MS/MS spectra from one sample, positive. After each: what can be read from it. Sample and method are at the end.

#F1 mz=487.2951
[263.046, 107] (C13H12O4P+),[319.109, 631] (C17H20O4P+ (C12H24 lost)),[375.171, 999] (C21H28O4P+ (C8H16 lost))
ID: [M+H]+ of C29H43O4P; best candidate, uncertain: CC(C)(C)c1cc2c(c(C(C)(C)C)c1)OP(=O)(O)Oc1c(cc(C(C)(C)C)cc1C(C)(C)C)C2. Class: Organic phosphoric acids and derivatives. Estimated probability 0.54. It comes off at 16.7 min.
Chance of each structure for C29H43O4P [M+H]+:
- CC(C)(C)c1cc2c(c(C(C)(C)C)c1)OP(=O)(O)Oc1c(cc(C(C)(C)C)cc1C(C)(C)C)C2: 0.54
- CC(C)(C)c1ccc2c(C(C)(C)C)c1Cc1c(C(C)(C)C)ccc(c1C(C)(C)C)OP(=O)(O)O2: 0.04
- COP1(=O)Oc2c(cc(C(C)(C)C)cc2C(C)(C)C)-c2cc(C(C)(C)C)cc(C(C)(C)C)c2O1: 0.04
- CC(C)(C)c1cc2c(c(C(C)(C)C)c1)Cc1c(cc(C(C)(C)C)cc1C(C)(C)C)OP(=O)(O)O2: 0.04
- not listed: 0.34

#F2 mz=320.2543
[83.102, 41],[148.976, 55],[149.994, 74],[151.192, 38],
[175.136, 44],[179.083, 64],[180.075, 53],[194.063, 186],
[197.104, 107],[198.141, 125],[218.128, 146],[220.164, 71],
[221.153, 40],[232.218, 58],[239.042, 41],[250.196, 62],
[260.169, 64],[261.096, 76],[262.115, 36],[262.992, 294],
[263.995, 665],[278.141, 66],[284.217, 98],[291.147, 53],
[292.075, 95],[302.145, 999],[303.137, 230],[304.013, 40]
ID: Ion formula C18H35NNaO2+; adduct and structure open. Another ion of the same compound would help confirm this. It comes off at 16.5 min.

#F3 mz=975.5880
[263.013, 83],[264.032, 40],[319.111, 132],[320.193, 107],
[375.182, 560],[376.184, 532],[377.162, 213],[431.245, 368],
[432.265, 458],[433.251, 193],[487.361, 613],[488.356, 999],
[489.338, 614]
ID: Tentative composition C58H87O8P2+. The selected precursor is its M+2 isotope peak. Estimated probability 0.77. It comes off at 16.1 min.

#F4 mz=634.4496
[121.065, 192] (C8H9O+),[131.070, 58] (C6H11O3+),[133.086, 999] (C6H13O3+),[147.080, 120] (C10H11O+),
[149.096, 52] (C10H13O+),[163.111, 49] (C11H15O+),[165.091, 259] (C10H13O2+),[177.112, 226] (C8H17O4+),
[191.106, 62] (C12H15O2+),[193.122, 46] (C12H17O2+),[209.117, 104] (C12H17O3+),[211.133, 35],
[221.138, 39],[247.205, 526] (C17H27O+),[273.221, 73] (C19H29O+),[291.231, 834] (C19H31O2+),
[335.258, 46] (C21H35O3+)
ID: [M+NH4]+ of C33H60O10; best candidate, uncertain: Nonoxynol-9, CCCCCCCCCc1ccc(OCCOCCOCCOCCOCCOCCOCCOCCOCCO)cc1. Class: Phenol ethers. Estimated probability 0.52. It comes off at 15.8 min.
Chance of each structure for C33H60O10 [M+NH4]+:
- Nonoxynol-9, CCCCCCCCCc1ccc(OCCOCCOCCOCCOCCOCCOCCOCCOCCO)cc1: 0.52
- CCC(C)CCC(CC)c1ccc(OCCOCCOCCOCCOCCOCCOCCOCCOCCO)cc1: 0.07
- CCC(C)CC(C)(CC)c1ccc(OCCOCCOCCOCCOCCOCCOCCOCCOCCO)cc1: 0.06
- CCCCCCC(C)(C)c1ccc(OCCOCCOCCOCCOCCOCCOCCOCCOCCO)cc1: 0.05
- not listed: 0.30

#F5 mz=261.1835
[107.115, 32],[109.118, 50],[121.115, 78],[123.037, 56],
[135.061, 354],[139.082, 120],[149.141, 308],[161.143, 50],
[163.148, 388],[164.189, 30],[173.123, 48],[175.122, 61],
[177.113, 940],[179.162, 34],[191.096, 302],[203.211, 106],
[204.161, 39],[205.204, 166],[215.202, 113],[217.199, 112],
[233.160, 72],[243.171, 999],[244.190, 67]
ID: Ion formula C17H25O2+; adduct and structure open. This scan alone may not settle the call. Much of the strong signal is not assigned to this ion. It comes off at 16.3 min.

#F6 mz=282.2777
[95.085, 26] (C7H11+ (C11H25NO lost)),[97.101, 37] (C7H13+ (C11H23NO lost)),[109.101, 27] (C8H13+ (C10H23NO lost)),[111.080, 15] (C7H11O+ (C11H25N lost)),
[111.117, 31] (C8H15+ (C10H21NO lost)),[114.091, 38] (C6H12NO+ (C12H24 lost)),[121.101, 21] (C9H13+ (C9H23NO lost)),[123.117, 18] (C9H15+ (C9H21NO lost)),
[125.096, 14] (C8H13O+ (C10H23N lost)),[128.107, 30] (C7H14NO+ (C11H22 lost)),[135.117, 31] (C10H15+ (C8H21NO lost)),[139.112, 14] (C9H15O+ (C9H21N lost)),
[142.122, 24] (C8H16NO+ (C10H20 lost)),[149.132, 37] (C11H17+ (C7H19NO lost)),[153.127, 15] (C10H17O+ (C8H19N lost)),[156.138, 23] (C9H18NO+ (C9H18 lost)),
[163.148, 26],[170.154, 20] (C10H20NO+ (C8H16 lost)),[177.163, 16],[184.169, 18] (C11H22NO+ (C7H14 lost)),
[191.179, 15],[198.185, 16] (C12H24NO+ (C6H12 lost)),[226.216, 17] (C14H28NO+ (C4H8 lost)),[246.230, 28],
[247.242, 165] (C18H31+ (H2O + NH3 lost)),[264.240, 26],[265.253, 161] (C18H33O+ (NH3 lost)),[282.279, 999] (C18H36NO+ precursor)
ID: A weak lead: FA 18:1 amide, C18H35NO, [M+H]+. Estimated probability 0.55. It comes off at 16.8 min.

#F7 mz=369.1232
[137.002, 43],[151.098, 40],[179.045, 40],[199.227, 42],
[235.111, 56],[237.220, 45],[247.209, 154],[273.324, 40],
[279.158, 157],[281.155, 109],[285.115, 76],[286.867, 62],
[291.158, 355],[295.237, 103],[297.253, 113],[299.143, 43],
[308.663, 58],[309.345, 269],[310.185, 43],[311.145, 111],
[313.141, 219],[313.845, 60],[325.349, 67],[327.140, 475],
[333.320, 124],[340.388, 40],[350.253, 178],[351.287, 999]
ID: Tentative composition C21H22O4P+. This scan alone may not settle the call. It comes off at 16.6 min.

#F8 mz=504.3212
[319.109, 66] (C17H20O4P+ (C12H27N lost)),[363.280, 53],[375.172, 999] (C21H28O4P+ (C8H19N lost)),[431.234, 686] (C25H36O4P+ (C4H11N lost)),
[487.297, 192] (C29H44O4P+ (NH3 lost))
ID: Tentative composition C29H47NO4P+. Estimated probability 0.59. It comes off at 16.4 min.
Chance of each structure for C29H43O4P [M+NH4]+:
- CC(C)(C)c1cc2c(c(C(C)(C)C)c1)OP(=O)(O)Oc1c(cc(C(C)(C)C)cc1C(C)(C)C)C2: 0.47
- not listed: 0.53

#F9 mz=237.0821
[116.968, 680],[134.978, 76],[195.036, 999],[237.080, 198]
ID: Probably not a sample metabolite as such: calcium adduct ion, CaC8H21O3S+. Estimated probability 0.93. It comes off at 16.4 min.

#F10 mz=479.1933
[117.010, 473],[127.015, 462] (C2H8O4P+),[147.020, 385] (C5H8O3P+),[159.021, 34],
[165.031, 56] (C5H10O4P+),[179.047, 266] (C6H12O4P+),[195.042, 92] (C6H12O5P+),[206.982, 55] (C2H9O7P2+),
[209.057, 214] (C7H14O5P+),[211.052, 88] (C10H12O3P+),[227.068, 119],[243.018, 276] (C6H13O6P2+),
[267.114, 31],[273.028, 999] (C7H15O7P2+),[323.177, 120] (C18H28O3P+ (C3H9O5P lost)),[338.277, 78],
[353.187, 185] (C19H30O4P+ (C2H7O4P lost)),[479.194, 181] (C21H37O8P2+ precursor)
ID: Ion C21H37O8P2+, likely [M+H]+ of C21H36O8P2; structure open. Estimated probability 0.81. It comes off at 16.5 min.
Chance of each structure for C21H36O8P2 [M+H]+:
- COP(=O)(OC)OCC1(CO)COP(Oc2ccc(C(C)(C)C)cc2C(C)(C)C)OC1 (in silico): 0.13
- not listed: 0.87

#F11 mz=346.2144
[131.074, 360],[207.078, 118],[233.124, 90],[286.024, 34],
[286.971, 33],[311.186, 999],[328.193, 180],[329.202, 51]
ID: Tentative composition C24H28NO+. This scan alone may not settle the call. Much of the strong signal is not assigned to this ion. It comes off at 16.9 min.

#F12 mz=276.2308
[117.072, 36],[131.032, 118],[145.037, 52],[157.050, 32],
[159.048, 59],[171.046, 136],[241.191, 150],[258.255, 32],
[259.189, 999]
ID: Ion formula C18H30NO+; adduct and structure open. This scan alone may not settle the call. Much of the strong signal is not assigned to this ion. It comes off at 16.6 min.

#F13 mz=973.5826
[262.981, 56],[319.081, 113],[375.148, 636] (C17H29O5P2+),[431.193, 498],
[486.410, 46],[487.310, 999]
ID: Tentative composition C58H87O8P2+. This scan alone may not settle the call. Estimated probability 0.82. It comes off at 15.9 min.
Chance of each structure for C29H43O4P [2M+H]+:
- CC(C)(C)c1cc2c(c(C(C)(C)C)c1)OP(=O)(O)Oc1c(cc(C(C)(C)C)cc1C(C)(C)C)C2: 0.30
- not listed: 0.70

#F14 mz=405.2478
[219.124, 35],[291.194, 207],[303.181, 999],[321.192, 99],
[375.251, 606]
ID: Tentative formulas, best first: C21H33N4O4+, score 0.32. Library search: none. It comes off at 15.8 min.

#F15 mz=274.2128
[95.102, 41],[129.149, 40],[135.120, 130],[136.086, 80],
[138.993, 39],[149.120, 38],[150.032, 32],[166.072, 33],
[177.167, 74],[178.101, 76],[183.224, 53],[189.217, 60],
[190.178, 35],[191.153, 57],[203.231, 55],[211.255, 35],
[214.240, 148],[217.229, 66],[218.133, 70],[226.131, 35],
[230.190, 36],[232.118, 65],[239.201, 130],[246.279, 41],
[250.827, 31],[256.240, 381],[257.187, 999] (C16H26NaO+ (NH3 lost))
ID: A weak lead: FA 16:2 amide, C16H29NO, [M+Na]+. Another ion of the same compound would help confirm this. Estimated probability 0.79. It comes off at 16.9 min.

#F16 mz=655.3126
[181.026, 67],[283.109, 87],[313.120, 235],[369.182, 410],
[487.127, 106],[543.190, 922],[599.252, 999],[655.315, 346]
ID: Losses from the precursor: C4H8 to 599.252. Tentative formulas, best first: C40H44N2NaO5+, score 0.20. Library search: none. It comes off at 15.8 min.

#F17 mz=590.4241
[121.065, 303] (C8H9O+),[131.070, 55] (C6H11O3+),[133.086, 999],[147.080, 150] (C10H11O+),
[149.096, 76] (C10H13O+),[163.111, 48] (C11H15O+),[165.091, 350] (C10H13O2+),[177.112, 229],
[191.106, 52] (C12H15O2+),[193.122, 34],[209.117, 153] (C12H17O3+),[247.205, 590] (C17H27O+),
[273.221, 64] (C19H29O+),[291.231, 856] (C19H31O2+),[335.257, 53],[447.258, 44] (C22H39O9+ (C9H21N lost))
ID: [M+NH4]+ of C31H56O9; a weak lead is CCCCCCCCCc1ccc(OCCOCCOCCOCCOCCOCCOCCOCCO)cc1 or something close to it. Estimated probability 0.52. It comes off at 16.3 min.
Chance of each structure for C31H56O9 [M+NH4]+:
- CCCCCCCCCc1ccc(OCCOCCOCCOCCOCCOCCOCCOCCO)cc1: 0.32
- CCCCCCC(C)(C)c1ccc(OCCOCCOCCOCCOCCOCCOCCOCCO)cc1: 0.06
- CCC(C)CCC(CC)c1ccc(OCCOCCOCCOCCOCCOCCOCCOCCO)cc1: 0.04
- CCCCC(CCCC)c1ccc(OCCOCCOCCOCCOCCOCCOCCOCCO)cc1: 0.04
- CCCCCC(C)(CC)c1ccc(OCCOCCOCCOCCOCCOCCOCCOCCO)cc1: 0.03
- not listed: 0.51

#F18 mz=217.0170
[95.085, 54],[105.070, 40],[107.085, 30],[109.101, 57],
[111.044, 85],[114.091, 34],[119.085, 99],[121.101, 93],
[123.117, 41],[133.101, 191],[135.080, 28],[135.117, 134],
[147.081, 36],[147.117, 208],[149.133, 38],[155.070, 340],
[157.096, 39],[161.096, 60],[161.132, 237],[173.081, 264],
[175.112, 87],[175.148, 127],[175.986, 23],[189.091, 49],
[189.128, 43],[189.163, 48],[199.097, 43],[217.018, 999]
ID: By mass alone: 111.044 C6H7O2+. Formula: undetermined. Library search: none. It comes off at 17.1 min.

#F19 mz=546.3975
[121.065, 357] (C8H9O+),[133.086, 999],[147.080, 132] (C10H11O+),[149.096, 62] (C10H13O+),
[163.111, 37],[165.091, 505] (C10H13O2+),[177.112, 262],[184.073, 33],
[191.106, 54] (C12H15O2+),[207.998, 54],[209.117, 225] (C12H17O3+),[221.138, 41],
[247.205, 498] (C17H27O+),[271.154, 33],[273.221, 48] (C19H29O+),[291.231, 841] (C19H31O2+),
[315.180, 51] (C16H27O6+),[335.257, 71],[339.289, 40],[359.204, 32],
[403.232, 158] (C20H35O8+ (C9H21N lost)),[459.248, 74],[485.203, 71],[529.373, 63] (C29H53O8+ (NH3 lost))
ID: [M+NH4]+ of C29H52O8; a weak lead is CCCCCCCCCc1ccc(OCCOCCOCCOCCOCCOCCOCCO)cc1 or something close to it. Estimated probability 0.51. It comes off at 16.7 min.
Chance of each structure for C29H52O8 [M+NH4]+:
- CCCCCCCCCc1ccc(OCCOCCOCCOCCOCCOCCOCCO)cc1: 0.21
- CCCCCCC(C)(C)c1ccc(OCCOCCOCCOCCOCCOCCOCCO)cc1: 0.17
- not listed: 0.62

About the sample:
Sample origin: Homo sapiens
MS platform: LTQ Orbitrap Velos
Sample metadata: method: lipidomics, positive mode; time: 12 hours; treatment: mock infection; material: Calu-3 2B4 cells
Project: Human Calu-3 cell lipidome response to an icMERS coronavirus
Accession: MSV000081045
